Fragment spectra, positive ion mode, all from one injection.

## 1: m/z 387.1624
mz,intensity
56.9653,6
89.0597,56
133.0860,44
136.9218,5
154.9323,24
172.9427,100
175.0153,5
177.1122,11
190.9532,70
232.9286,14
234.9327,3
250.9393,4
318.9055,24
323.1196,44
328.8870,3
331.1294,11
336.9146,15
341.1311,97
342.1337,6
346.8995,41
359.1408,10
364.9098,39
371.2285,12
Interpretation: Small ions: 133.0860 C6H13O3+, 89.0597 C4H9O2+. Commonly read as 133.0860 (polyethylene glycol unit), 89.0597 (polyethylene glycol unit), though other structures fit. Eluted at 325 s.

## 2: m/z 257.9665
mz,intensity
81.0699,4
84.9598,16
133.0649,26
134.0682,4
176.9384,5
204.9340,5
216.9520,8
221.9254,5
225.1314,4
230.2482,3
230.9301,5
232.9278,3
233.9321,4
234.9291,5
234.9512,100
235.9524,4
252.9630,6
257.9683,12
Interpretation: Reads as inorganic or metal-containing ion. (p = 0.80). Eluted at 323 s.

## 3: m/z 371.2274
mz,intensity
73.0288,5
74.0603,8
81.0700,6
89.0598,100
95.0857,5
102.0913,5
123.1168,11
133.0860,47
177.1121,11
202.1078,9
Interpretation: Likely Octaethylene glycol, OCCOCCOCCOCCOCCOCCOCCOCCO (C16H34O9, [M+H]+). Class: Organooxygen compounds. (p = 0.89). Eluted at 319 s.
Chance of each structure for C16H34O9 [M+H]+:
  Octaethylene glycol, OCCOCCOCCOCCOCCOCCOCCOCCO 89%
  other 11%
Fragment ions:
  m/z 177.1121 C8H17O4+ (*CCOCCOCCOCCO)
  m/z 133.0860 C6H13O3+ (*CCOCCOCCO)
  m/z 123.1168 C9H15+
  m/z 95.0857 C7H11+
  m/z 89.0598 C4H9O2+ (*CCOCCO)
  m/z 81.0700 C6H9+
  m/z 73.0288 C3H5O2+

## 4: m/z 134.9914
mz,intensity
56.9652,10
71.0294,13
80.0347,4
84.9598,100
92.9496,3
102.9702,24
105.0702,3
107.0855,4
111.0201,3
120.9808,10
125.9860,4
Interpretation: Reads as inorganic or metal-containing ion. A better scan would help confirm this. (p = 0.78). Eluted at 326 s.

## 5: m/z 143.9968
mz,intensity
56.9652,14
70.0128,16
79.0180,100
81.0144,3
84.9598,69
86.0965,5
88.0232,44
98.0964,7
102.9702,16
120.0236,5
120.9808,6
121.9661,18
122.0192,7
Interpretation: Small ions: 79.0180 C5H3O+. Eluted at 327 s.

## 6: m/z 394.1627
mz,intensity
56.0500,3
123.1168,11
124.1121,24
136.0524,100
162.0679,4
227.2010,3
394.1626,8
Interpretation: Candidate ion formulas, none certain: C16H29NO8P+, score 0.20. Small ions: 124.1121 C8H14N+, 123.1168 C9H15+. Eluted at 323 s.

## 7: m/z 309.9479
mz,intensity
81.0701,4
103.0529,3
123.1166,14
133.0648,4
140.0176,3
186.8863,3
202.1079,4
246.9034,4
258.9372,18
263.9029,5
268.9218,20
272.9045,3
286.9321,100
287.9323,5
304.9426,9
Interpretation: Reads as inorganic or metal-containing ion. (p = 0.80). Eluted at 320 s.

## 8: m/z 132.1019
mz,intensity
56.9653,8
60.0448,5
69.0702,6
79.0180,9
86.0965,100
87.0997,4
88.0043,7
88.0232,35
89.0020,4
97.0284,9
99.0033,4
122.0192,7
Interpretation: [M+H]+ of C6H13NO2; a weak lead is Leucine, CC(C)CC(N)C(=O)O or something close to it. Class: Carboxylic acids and derivatives. (p = 0.50). Eluted at 320 s.
Chance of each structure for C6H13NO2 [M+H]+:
  Leucine, CC(C)CC(N)C(=O)O 50%
  Isoleucine, CCC(C)C(N)C(=O)O 8%
  Norleucine, CCCCC(N)C(=O)O 3%
  other 39%
Fragment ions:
  m/z 86.0965 C5H12N+
  m/z 69.0702 C5H9+
  m/z 60.0448 C2H6NO+

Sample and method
MS platform: Q Exactive
Study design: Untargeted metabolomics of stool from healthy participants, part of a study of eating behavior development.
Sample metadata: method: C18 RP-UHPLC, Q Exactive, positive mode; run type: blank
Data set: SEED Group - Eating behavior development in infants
